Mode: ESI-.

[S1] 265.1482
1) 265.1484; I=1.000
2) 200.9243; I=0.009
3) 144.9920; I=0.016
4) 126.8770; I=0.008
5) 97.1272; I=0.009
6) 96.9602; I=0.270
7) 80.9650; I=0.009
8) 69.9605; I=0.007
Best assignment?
[M-H]- of C12H26O4S; a weak lead is Dodecyl sulfate, CCCCCCCCCCCCOS(=O)(=O)O or something close to it. Likely class: Organic sulfuric acids and derivatives. A better scan would help confirm this.
Ranked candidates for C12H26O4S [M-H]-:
  Dodecyl sulfate, CCCCCCCCCCCCOS(=O)(=O)O (0.65)
  something else (0.35)
Fragment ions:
  96.9602 = HO4S- (C12H24 lost)
  265.1484 = precursor

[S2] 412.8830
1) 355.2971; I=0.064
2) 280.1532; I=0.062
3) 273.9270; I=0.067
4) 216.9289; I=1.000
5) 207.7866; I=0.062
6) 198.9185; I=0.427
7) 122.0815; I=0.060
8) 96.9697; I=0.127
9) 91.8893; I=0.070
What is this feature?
Reads as inorganic or metal-containing ion.

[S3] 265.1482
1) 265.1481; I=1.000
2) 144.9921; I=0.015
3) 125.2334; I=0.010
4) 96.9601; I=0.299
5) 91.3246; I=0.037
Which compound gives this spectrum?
Likely Dodecyl sulfate, CCCCCCCCCCCCOS(=O)(=O)O or a close isomer (C12H26O4S, [M-H]-). Likely class: Organic sulfuric acids and derivatives.
Ranked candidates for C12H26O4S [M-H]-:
  Dodecyl sulfate, CCCCCCCCCCCCOS(=O)(=O)O (0.74)
  something else (0.26)
Fragment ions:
  96.9601 = HO4S- (C12H24 lost)
  265.1481 = precursor

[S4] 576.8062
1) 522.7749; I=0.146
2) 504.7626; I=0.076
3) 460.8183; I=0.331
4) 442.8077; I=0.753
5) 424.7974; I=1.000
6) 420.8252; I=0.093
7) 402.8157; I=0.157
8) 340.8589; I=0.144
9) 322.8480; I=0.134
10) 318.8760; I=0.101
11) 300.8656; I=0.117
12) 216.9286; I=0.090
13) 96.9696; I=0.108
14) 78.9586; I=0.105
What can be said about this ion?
Reads as inorganic or metal-containing ion.

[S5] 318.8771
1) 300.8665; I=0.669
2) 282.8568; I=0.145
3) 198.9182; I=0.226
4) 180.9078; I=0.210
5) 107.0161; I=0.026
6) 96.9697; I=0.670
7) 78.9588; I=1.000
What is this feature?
Reads as inorganic or metal-containing ion.

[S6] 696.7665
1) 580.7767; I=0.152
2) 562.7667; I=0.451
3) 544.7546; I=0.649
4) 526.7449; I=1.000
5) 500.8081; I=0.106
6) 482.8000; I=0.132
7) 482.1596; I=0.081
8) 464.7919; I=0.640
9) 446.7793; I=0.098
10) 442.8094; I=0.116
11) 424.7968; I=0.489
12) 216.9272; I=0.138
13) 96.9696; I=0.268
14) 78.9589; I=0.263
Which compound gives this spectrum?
Reads as inorganic or metal-containing ion.

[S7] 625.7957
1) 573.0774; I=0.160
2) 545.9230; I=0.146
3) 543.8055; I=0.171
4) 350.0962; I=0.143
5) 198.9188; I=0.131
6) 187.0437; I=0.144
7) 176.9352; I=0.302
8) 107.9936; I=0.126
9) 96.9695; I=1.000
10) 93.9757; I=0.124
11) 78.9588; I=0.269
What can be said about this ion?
Reads as inorganic or metal-containing ion. A better scan would help confirm this.

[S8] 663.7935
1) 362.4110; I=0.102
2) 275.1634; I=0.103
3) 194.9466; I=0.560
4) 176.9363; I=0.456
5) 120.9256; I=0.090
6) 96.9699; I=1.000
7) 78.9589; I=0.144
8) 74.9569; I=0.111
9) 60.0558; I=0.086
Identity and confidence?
Reads as inorganic or metal-containing ion.

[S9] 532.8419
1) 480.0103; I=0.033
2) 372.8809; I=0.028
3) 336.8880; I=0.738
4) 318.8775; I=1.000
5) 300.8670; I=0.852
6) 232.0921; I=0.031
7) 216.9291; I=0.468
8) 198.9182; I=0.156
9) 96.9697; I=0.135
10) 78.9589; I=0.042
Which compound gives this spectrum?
Reads as inorganic or metal-containing ion.

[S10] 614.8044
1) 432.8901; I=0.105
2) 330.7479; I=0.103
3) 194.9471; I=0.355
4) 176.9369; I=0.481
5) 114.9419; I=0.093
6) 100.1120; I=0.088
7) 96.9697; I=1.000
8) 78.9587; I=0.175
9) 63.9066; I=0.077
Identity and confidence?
Reads as inorganic or metal-containing ion.

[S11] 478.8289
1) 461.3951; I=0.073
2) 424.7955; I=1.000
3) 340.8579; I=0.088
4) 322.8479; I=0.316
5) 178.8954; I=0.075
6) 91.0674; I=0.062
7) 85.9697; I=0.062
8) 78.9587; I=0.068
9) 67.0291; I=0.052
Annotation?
Reads as inorganic or metal-containing ion.

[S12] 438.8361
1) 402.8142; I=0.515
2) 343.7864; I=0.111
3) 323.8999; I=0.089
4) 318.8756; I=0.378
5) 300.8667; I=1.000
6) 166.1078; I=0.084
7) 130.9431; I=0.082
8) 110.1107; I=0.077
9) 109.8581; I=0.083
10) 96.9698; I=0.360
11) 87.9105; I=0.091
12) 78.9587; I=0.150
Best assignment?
Reads as inorganic or metal-containing ion.

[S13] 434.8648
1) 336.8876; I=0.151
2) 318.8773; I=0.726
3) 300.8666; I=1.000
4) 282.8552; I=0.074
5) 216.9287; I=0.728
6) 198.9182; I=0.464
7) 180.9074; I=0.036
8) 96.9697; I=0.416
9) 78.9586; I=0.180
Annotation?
Reads as inorganic or metal-containing ion.

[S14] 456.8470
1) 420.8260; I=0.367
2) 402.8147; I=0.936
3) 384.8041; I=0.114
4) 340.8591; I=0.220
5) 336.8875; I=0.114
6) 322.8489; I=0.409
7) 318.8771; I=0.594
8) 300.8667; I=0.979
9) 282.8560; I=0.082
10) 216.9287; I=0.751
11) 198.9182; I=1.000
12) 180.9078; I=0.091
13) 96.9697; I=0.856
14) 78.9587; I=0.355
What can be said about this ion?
Reads as inorganic or metal-containing ion.

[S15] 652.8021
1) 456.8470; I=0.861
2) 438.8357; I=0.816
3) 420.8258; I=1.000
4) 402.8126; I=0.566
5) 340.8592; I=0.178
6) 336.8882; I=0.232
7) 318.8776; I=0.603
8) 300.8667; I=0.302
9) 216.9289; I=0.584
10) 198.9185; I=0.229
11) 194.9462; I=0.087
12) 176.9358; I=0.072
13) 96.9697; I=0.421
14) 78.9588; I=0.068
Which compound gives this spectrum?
Reads as inorganic or metal-containing ion.

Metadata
Sample origin: Homo sapiens
Instrument: Thermo Q Exactive Orbitrap
Preparation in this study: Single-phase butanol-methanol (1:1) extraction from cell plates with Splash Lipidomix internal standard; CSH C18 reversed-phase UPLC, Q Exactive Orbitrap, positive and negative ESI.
Run details: extract: butanol-methanol (1:1); material: LNCaP AI cells; method: negative polarity, reversed-phase C18; strain: LNCaP AI; chromatography: Reversed phase; Acquity CSH C18 (100 x 2.1mm, 1.7um)
Study: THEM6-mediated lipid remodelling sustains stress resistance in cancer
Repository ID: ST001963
